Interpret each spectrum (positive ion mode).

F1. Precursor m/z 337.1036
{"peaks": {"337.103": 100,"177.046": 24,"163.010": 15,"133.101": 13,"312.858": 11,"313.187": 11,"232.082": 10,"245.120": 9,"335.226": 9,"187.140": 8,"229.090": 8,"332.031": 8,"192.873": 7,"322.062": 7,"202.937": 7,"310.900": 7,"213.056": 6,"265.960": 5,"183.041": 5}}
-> Ranked ion formulas (unconfirmed): C15H17N2O7+ (score 0.17, explains 37%). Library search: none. Retention 569 s.

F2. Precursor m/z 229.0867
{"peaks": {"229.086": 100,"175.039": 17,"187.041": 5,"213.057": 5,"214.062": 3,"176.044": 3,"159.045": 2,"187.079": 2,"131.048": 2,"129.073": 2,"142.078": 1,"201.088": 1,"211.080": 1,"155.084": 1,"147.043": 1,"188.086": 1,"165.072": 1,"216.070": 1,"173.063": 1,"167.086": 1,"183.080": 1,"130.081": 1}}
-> Ion C14H13O3+, likely [M+H]+ of C14H12O3; structure open. A better scan would help confirm this. Confidence 0.77. Retention 573 s.
Assigned peaks: 131.048 C9H7O+ (C5H6O2 lost); 147.043 C9H7O2+ (C5H6O lost); 155.084 C12H11+ (C2H2O3 lost); 159.045 C10H7O2+ (C4H6O lost); 167.086 C13H11+ (CH2O3 lost); 175.039 C10H7O3+ (C4H6 lost); 183.080 C13H11O+ (CH2O2 lost); 229.086 C14H13O3+ (precursor)
Structure candidates for C14H12O3 [M+H]+, most likely first: Seselin, CC1(C)C=Cc2c(ccc3ccc(=O)oc23)O1 (7%); angenomalin, C=C(C)C1Cc2c(ccc3ccc(=O)oc23)O1 (6%); other (87%)

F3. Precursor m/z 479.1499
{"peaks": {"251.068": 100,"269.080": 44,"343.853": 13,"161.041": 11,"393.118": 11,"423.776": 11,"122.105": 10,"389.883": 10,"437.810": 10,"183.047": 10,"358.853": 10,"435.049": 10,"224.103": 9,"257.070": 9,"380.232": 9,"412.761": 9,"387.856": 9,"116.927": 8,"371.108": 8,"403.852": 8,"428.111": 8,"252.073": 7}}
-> Best ion formula, uncertain: C28H24NaO6+. The call may need more than this one scan. Confidence 0.62. Retention 574 s.
Assigned peaks: 161.041 C4H10NaO5+; 371.108 C27H15O2+

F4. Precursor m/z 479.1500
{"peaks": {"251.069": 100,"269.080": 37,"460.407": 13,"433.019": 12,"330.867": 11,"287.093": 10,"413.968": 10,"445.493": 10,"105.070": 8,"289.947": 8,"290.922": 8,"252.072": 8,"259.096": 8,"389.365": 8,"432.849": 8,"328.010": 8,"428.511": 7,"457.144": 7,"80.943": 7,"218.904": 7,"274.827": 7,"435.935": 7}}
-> Best ion formula, uncertain: C28H24NaO6+. The call may need more than this one scan. Confidence 0.66. Retention 576 s.
Assigned peaks: 105.070 C8H9+; 287.093 C16H15O5+

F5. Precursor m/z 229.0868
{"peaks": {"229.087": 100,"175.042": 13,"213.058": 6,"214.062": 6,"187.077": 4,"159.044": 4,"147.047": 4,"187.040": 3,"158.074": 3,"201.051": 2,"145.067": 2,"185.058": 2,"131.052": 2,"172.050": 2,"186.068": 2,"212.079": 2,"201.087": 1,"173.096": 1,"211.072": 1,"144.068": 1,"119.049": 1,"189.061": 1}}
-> Ion formula C14H13O3+; adduct and structure open. A better scan would help confirm this. Retention 577 s.

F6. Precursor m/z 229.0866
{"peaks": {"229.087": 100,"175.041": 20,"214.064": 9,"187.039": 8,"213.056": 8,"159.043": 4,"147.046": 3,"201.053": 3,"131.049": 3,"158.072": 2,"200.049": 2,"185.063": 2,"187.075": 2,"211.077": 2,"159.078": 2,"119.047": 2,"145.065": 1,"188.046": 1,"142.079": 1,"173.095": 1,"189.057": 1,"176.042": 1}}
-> Ion C14H13O3+, likely [M+H]+ of C14H12O3; structure open. Confidence 0.96. Retention 579 s.
Assigned peaks: 131.049 C9H7O+ (C5H6O2 lost); 145.065 C10H9O+ (C4H4O2 lost); 159.043 C10H7O2+ (C4H6O lost); 173.095 C12H13O+ (C2O2 lost); 187.039 C11H7O3+ (C3H6 lost); 187.075 C12H11O2+ (C2H2O lost); 201.053 C12H9O3+ (C2H4 lost); 211.077 C14H11O2+ (H2O lost); 213.056 C13H9O3+ (CH4 lost); 229.087 C14H13O3+ (precursor)
Structure candidates for C14H12O3 [M+H]+, most likely first: Seselin, CC1(C)C=Cc2c(ccc3ccc(=O)oc23)O1 (19%); Xanthyletin, CC1(C)C=Cc2cc3ccc(=O)oc3cc2O1 (11%); other (70%)

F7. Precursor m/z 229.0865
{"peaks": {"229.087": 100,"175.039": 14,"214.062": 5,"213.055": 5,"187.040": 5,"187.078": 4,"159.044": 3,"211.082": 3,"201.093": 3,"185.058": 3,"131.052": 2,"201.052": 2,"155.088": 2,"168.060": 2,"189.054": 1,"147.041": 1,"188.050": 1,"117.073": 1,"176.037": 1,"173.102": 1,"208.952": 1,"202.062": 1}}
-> Ion C14H13O3+, likely [M+H]+ of C14H12O3; structure open. Likely class: Coumarins and derivatives. A better scan would help confirm this. Confidence 0.80. Retention 583 s.
Assigned peaks: 159.044 C10H7O2+ (C4H6O lost); 175.039 C10H7O3+ (C4H6 lost); 187.040 C11H7O3+ (C3H6 lost); 189.054 C11H9O3+ (C3H4 lost); 201.093 C13H13O2+ (CO lost); 213.055 C13H9O3+ (CH4 lost); 229.087 C14H13O3+ (precursor)
Structure candidates for C14H12O3 [M+H]+, most likely first: Seselin, CC1(C)C=Cc2c(ccc3ccc(=O)oc23)O1 (8%); angenomalin, C=C(C)C1Cc2c(ccc3ccc(=O)oc23)O1 (7%); other (85%)

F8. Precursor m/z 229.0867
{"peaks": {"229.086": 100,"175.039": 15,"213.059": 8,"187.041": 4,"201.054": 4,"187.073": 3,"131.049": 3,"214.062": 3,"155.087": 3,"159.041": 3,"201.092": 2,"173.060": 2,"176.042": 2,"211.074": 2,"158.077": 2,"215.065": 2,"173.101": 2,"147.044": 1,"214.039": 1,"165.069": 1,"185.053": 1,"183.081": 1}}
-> Ion C14H13O3+, likely [M+H]+ of C14H12O3; structure open. A better scan would help confirm this. Confidence 0.80. Retention 584 s.
Assigned peaks: 131.049 C9H7O+ (C5H6O2 lost); 147.044 C9H7O2+ (C5H6O lost); 165.069 C13H9+ (CH2O2 + H2O lost); 173.060 C11H9O2+ (C3H4O lost); 175.039 C10H7O3+ (C4H6 lost); 183.081 C13H11O+ (CH2O2 lost); 201.054 C12H9O3+ (C2H4 lost); 201.092 C13H13O2+ (CO lost); 211.074 C14H11O2+ (H2O lost); 229.086 C14H13O3+ (precursor)
Structure candidates for C14H12O3 [M+H]+, most likely first: Seselin, CC1(C)C=Cc2c(ccc3ccc(=O)oc23)O1 (8%); angenomalin, C=C(C)C1Cc2c(ccc3ccc(=O)oc23)O1 (7%); other (85%)

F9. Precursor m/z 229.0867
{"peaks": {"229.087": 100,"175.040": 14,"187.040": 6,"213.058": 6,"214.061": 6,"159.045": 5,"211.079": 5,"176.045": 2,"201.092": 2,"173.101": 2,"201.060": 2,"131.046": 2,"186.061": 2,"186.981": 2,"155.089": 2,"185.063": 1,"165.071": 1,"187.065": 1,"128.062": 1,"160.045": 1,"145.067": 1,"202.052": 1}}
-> Ion C14H13O3+, likely [M+H]+ of C14H12O3; structure open. Likely class: Coumarins and derivatives. A better scan would help confirm this. Confidence 0.80. Retention 592 s.
Assigned peaks: 159.045 C10H7O2+ (C4H6O lost); 165.071 C13H9+ (CH2O2 + H2O lost); 175.040 C10H7O3+ (C4H6 lost); 187.040 C11H7O3+ (C3H6 lost); 201.092 C13H13O2+ (CO lost); 229.087 C14H13O3+ (precursor)
Structure candidates for C14H12O3 [M+H]+, most likely first: Seselin, CC1(C)C=Cc2c(ccc3ccc(=O)oc23)O1 (8%); angenomalin, C=C(C)C1Cc2c(ccc3ccc(=O)oc23)O1 (7%); other (85%)

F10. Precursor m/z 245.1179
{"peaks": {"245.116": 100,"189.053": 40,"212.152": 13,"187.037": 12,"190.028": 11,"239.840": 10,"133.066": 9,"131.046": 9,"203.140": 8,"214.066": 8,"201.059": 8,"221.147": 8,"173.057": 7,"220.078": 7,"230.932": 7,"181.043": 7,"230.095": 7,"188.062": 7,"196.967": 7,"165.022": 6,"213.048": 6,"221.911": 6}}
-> Ion formula C15H17O3+; adduct and structure open. Retention 592 s.

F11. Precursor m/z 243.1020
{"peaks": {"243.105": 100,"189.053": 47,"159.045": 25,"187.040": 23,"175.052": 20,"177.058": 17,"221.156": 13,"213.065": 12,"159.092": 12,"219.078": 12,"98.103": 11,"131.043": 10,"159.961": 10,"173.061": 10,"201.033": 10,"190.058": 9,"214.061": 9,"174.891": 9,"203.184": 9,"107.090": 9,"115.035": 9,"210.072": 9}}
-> Neutral losses: C4H8 to 187.040. Ranked ion formulas (unconfirmed): C15H15O3+ (score 0.57, explains 31%). If C15H15O3+: fragment formulas: 189.053 C11H9O3+, 187.040 C11H7O3+, 173.061 C11H9O2+, 159.045 C10H7O2+. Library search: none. Retention 593 s.

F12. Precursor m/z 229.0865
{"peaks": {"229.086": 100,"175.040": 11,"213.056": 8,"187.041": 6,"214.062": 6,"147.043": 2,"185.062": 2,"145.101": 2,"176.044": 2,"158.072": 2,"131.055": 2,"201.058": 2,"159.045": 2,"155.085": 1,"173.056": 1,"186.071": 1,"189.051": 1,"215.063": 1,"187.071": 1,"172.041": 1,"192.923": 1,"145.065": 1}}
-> Ion C14H13O3+, likely [M+H]+ of C14H12O3; structure open. Likely class: Coumarins and derivatives. A better scan would help confirm this. Confidence 0.80. Retention 594 s.
Assigned peaks: 145.065 C10H9O+ (C4H4O2 lost); 145.101 C11H13+ (C3O3 lost); 147.043 C9H7O2+ (C5H6O lost); 155.085 C12H11+ (C2H2O3 lost); 159.045 C10H7O2+ (C4H6O lost); 175.040 C10H7O3+ (C4H6 lost); 213.056 C13H9O3+ (CH4 lost)
Structure candidates for C14H12O3 [M+H]+, most likely first: Seselin, CC1(C)C=Cc2c(ccc3ccc(=O)oc23)O1 (8%); angenomalin, C=C(C)C1Cc2c(ccc3ccc(=O)oc23)O1 (7%); other (85%)

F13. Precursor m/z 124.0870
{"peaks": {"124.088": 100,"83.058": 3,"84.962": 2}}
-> Ion formula C6H10N3+; adduct and structure open. A better scan would help confirm this. Retention 596 s.

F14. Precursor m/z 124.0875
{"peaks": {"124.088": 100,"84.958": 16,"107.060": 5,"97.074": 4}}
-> Ion C6H10N3+, likely [M+H]+ of C6H9N3; structure open. Retention 598 s.

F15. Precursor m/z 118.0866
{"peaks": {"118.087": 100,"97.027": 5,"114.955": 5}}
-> Best ion formula, uncertain: C5H12NO2+. A better scan would help confirm this. Retention 599 s.

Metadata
Organism: Citrus sinensis
Instrument: maXis 4G
Preparation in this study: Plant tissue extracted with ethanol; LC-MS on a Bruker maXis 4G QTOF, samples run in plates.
Strain: Parson Brown
Hlb disease rating: 3
Material: Roots
Genotype: rootstock: Sour Orange
Health: Non-Survivor
Title: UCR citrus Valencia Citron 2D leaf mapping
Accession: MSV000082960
